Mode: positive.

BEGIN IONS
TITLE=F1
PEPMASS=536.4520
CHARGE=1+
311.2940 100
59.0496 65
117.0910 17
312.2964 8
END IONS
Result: Fragments with one fitting formula: 117.0910 C6H13O2+, 59.0496 C3H7O+. Candidate ion formulas, none certain: C29H62NO7+ (score 0.21, explains 62%). RT 547 s.

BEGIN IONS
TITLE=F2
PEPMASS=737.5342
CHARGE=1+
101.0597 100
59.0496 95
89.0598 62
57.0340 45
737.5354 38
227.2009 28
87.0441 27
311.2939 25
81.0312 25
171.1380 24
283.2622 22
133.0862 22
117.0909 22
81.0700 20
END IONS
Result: Fragments with one fitting formula: 171.1380 C10H19O2+, 117.0909 C6H13O2+, 101.0597 C5H9O2+, 89.0598 C4H9O2+, 87.0441 C4H7O2+, 81.0700 C6H9+, 59.0496 C3H7O+, 57.0340 C3H5O+. Commonly read as 89.0598 (polyethylene glycol unit), though other structures fit. RT 544 s.

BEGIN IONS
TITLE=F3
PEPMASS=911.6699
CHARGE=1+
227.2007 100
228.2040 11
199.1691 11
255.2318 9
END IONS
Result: Tentative composition C48H95O15+. This ion alone may not settle the call. Confidence 0.66. RT 557 s.
Annotated peaks: 199.1691 = C12H23O2+; 227.2007 = C14H27O2+; 255.2318 = C16H31O2+

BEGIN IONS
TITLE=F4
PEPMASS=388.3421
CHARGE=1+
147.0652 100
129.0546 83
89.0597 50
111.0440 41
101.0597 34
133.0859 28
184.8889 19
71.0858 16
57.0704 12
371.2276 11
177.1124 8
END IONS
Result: Likely Di(2-ethylhexyl) adipate, CCCCC(CC)COC(=O)CCCCC(=O)OCC(CC)CCCC (C22H42O4, [M+NH4]+). Likely class: Fatty Acyls. This scan alone may not settle the call. Confidence 0.86. RT 531 s.
Candidates for C22H42O4 [M+NH4]+, with the chance of each: Di(2-ethylhexyl) adipate, CCCCC(CC)COC(=O)CCCCC(=O)OCC(CC)CCCC (0.86); other (0.14)
Annotated peaks: 57.0704 = C4H9+; 71.0858 = C5H11+; 101.0597 = C5H9O2+; 111.0440 = C6H7O2+; 129.0546 = C6H9O3+; 147.0652 = C6H11O4+

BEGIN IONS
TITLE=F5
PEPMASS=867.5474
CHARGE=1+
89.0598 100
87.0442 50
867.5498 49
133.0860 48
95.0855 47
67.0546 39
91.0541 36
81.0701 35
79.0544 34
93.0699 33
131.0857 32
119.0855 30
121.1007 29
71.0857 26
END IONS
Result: Fragments with one fitting formula: 131.0857 C10H11+, 121.1007 C9H13+, 119.0855 C9H11+, 95.0855 C7H11+, 93.0699 C7H9+, 91.0541 C7H7+, 89.0598 C4H9O2+, 87.0442 C4H7O2+, 81.0701 C6H9+, 79.0544 C6H7+, 71.0857 C5H11+, 67.0546 C5H7+. Commonly read as 91.0541 (benzyl or tropylium), 89.0598 (polyethylene glycol unit), though other structures fit. RT 473 s.

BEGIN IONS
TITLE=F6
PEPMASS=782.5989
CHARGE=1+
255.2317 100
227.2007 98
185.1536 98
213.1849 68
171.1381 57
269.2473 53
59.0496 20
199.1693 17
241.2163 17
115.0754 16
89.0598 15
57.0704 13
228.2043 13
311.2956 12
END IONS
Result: Fragments with one fitting formula: 171.1381 C10H19O2+, 115.0754 C6H11O2+, 89.0598 C4H9O2+, 59.0496 C3H7O+, 57.0704 C4H9+. Commonly read as 89.0598 (polyethylene glycol unit), though other structures fit. RT 553 s.

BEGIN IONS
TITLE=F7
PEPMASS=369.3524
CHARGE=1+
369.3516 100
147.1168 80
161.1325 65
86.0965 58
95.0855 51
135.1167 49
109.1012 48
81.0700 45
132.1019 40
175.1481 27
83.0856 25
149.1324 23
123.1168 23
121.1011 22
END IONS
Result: Fragments with one fitting formula: 161.1325 C12H17+, 149.1324 C11H17+, 147.1168 C11H15+, 135.1167 C10H15+, 132.1019 C6H14NO2+, 123.1168 C9H15+, 121.1011 C9H13+, 109.1012 C8H13+, 95.0855 C7H11+, 86.0965 C5H12N+, 83.0856 C6H11+, 81.0700 C6H9+. Commonly read as 86.0965 (leucine or isoleucine immonium), though other structures fit. RT 481 s.

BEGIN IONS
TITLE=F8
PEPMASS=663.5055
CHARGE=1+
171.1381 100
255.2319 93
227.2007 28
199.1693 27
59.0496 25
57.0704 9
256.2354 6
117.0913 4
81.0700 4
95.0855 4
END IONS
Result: Fragments with one fitting formula: 171.1381 C10H19O2+, 59.0496 C3H7O+, 57.0704 C4H9+. Candidate ion formulas, none certain: C36H71O10+ (score 0.44, explains 90%); C35H72N2O7P+ (score 0.16, explains 90%). RT 546 s.

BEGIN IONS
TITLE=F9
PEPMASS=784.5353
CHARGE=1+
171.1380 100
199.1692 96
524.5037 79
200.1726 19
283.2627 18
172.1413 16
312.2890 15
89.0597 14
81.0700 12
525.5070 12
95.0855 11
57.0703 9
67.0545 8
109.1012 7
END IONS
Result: Fragments with one fitting formula: 171.1380 C10H19O2+, 109.1012 C8H13+, 95.0855 C7H11+, 89.0597 C4H9O2+, 81.0700 C6H9+, 67.0545 C5H7+, 57.0703 C4H9+. RT 478 s.

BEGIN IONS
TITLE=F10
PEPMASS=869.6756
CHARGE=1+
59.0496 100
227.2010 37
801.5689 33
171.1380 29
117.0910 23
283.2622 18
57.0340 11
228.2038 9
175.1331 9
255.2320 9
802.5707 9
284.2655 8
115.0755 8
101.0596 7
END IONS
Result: Tentative composition C46H94NO13+. What was isolated is the M+1 isotope of that ion. Confidence 0.64. RT 561 s.

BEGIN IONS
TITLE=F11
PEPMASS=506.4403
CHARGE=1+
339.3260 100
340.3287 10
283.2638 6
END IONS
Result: C28H60NO6+; most likely C28H56O6 as [M+NH4]+. No structure assigned. Much of the strong signal is not assigned to this ion. RT 553 s.

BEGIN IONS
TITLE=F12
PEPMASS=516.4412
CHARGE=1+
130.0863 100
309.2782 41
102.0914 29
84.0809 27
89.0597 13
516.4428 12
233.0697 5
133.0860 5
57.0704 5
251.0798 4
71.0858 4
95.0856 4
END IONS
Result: Tentative composition C33H58NO3+. Confidence 0.89. RT 486 s.
Annotated peaks: 57.0704 = C4H9+; 71.0858 = C5H11+; 84.0809 = C5H10N+; 95.0856 = C7H11+; 102.0914 = C5H12NO+; 130.0863 = C6H12NO2+; 309.2782 = C20H37O2+; 516.4428 = precursor

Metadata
Species: Homo sapiens
Acquired on: Q Exactive
Study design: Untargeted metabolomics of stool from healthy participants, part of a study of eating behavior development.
Method: C18 RP-UHPLC, Q Exactive, positive mode
Extract: ethanol-water (9:1)
Material: stool
Clinical group: healthy
Title: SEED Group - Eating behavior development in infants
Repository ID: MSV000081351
